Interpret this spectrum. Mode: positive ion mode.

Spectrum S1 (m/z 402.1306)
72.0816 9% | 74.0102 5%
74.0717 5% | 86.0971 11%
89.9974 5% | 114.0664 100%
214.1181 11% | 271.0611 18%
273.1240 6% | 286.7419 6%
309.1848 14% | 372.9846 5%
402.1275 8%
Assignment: Fragments with one fitting formula: 114.0664 C4H8N3O+, 86.0971 C5H12N+, 72.0816 C4H10N+. RT = 82 s

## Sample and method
Source: Homo sapiens
Mass spectrometer: Q Exactive
Clinical group: rheumatoid arthritis
Treatment: anti-inflammatory diet
Time: visit T2
Method: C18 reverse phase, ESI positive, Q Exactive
Material: feces
Extract: methanol-water (1:1)
Project: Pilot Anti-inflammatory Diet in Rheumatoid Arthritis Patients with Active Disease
